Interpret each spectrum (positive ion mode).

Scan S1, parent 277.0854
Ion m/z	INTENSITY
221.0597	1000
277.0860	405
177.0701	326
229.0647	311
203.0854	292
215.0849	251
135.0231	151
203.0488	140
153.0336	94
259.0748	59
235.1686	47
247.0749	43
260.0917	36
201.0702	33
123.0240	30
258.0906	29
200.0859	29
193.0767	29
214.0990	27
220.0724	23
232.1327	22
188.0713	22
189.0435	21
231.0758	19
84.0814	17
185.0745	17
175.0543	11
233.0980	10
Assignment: Precursor loses C2H2O3 to 203.0854. Ranked ion formulas (unconfirmed): C18H13O3+, score 0.86. Assuming C18H13O3+: fragments: 259.0748 C18H11O2+, 247.0749 C17H11O2+, 229.0647 C17H9O+, 221.0597 C15H9O2+, 215.0849 C17H11+, 203.0854 C16H11+, 177.0701 C14H9+. Observed at 3.0 min.

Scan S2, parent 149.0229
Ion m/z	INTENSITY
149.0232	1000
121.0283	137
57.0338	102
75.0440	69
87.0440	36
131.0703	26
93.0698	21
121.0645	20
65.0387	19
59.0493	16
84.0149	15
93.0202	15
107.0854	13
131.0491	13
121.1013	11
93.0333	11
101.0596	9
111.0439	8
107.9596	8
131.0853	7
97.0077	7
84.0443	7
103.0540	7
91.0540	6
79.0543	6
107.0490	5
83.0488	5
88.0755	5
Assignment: Tentative composition C8H5O3+. Observed at 3.1 min.

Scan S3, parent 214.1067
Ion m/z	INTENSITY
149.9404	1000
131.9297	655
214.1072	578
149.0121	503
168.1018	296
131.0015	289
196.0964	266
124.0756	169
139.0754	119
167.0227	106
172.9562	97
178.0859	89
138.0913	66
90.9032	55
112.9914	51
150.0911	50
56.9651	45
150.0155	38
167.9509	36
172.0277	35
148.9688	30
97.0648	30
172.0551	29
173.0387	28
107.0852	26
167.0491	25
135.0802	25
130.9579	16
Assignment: Tentative composition C10H16NO4+. Some main peaks are unassigned, so the spectrum may be mixed. Observed at 3.1 min.

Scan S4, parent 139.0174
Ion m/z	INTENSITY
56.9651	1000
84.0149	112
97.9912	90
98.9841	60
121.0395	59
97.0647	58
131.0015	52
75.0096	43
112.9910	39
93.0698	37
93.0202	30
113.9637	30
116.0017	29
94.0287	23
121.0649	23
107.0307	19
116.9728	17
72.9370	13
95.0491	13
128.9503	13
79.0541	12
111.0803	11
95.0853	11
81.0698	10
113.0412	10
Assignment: Likely calcium adduct ion: CaC4H7N2O+. Estimated probability 0.92. Observed at 3.0 min.

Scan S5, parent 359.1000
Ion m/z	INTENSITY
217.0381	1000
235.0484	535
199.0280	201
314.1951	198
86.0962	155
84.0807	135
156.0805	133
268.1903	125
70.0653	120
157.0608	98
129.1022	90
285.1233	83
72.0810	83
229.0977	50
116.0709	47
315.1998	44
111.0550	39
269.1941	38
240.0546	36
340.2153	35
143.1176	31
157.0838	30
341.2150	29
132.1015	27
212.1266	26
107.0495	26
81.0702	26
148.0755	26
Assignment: Low-mass fragments fit 157.0608 C6H9N2O3+, 156.0805 C11H10N+, 129.1022 C6H13N2O+, 86.0962 C5H12N+, 84.0807 C5H10N+, 72.0810 C4H10N+, 70.0653 C4H8N+. Possible markers: 86.0962 (leucine or isoleucine immonium). Observed at 3.0 min.

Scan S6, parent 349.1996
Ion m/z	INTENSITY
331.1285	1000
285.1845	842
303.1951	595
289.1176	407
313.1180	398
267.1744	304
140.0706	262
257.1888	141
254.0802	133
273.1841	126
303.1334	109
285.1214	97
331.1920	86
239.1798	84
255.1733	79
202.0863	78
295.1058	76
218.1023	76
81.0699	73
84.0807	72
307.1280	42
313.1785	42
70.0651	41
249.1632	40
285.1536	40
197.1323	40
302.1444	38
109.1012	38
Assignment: C20H29O5+; most likely C20H28O5 as [M+H]+. No structure assigned. Observed at 3.1 min.

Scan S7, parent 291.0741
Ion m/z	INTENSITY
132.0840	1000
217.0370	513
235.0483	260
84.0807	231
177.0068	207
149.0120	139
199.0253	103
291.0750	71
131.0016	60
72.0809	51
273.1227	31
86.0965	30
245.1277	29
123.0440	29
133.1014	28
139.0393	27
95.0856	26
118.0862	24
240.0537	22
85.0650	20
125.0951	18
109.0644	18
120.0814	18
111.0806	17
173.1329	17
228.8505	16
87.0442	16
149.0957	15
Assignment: Low-mass fragments fit 84.0807 C5H10N+, 72.0809 C4H10N+. Possible markers: 84.0807 (lysine or pipecolate immonium). Observed at 3.1 min.

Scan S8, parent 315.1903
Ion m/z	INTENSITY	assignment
315.1910	1000	C15H27N2O5+ (precursor)
157.0607	515	C6H9N2O3+
111.0552	187	C5H7N2O+
269.1856	81	C14H25N2O3+
123.0440	69	C7H7O2+
114.0374	30
297.1116	20
141.1276	18
137.0601	14
212.1646	10
114.0663	10
149.0596	10
70.0652	9
86.0963	9
84.0810	9
Assignment: Tentative composition C15H27N2O5+. Another ion of the same compound would help confirm this. Estimated probability 0.71. Observed at 3.1 min.

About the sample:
Sample origin: Gorilla gorilla
Acquired on: Q Exactive
Preparation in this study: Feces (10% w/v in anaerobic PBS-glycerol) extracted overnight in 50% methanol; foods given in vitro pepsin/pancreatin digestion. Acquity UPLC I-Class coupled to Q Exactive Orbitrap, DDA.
Run details: method: LC-MS/MS, Q Exactive, DDA; extract: 50% methanol; material: feces
Project: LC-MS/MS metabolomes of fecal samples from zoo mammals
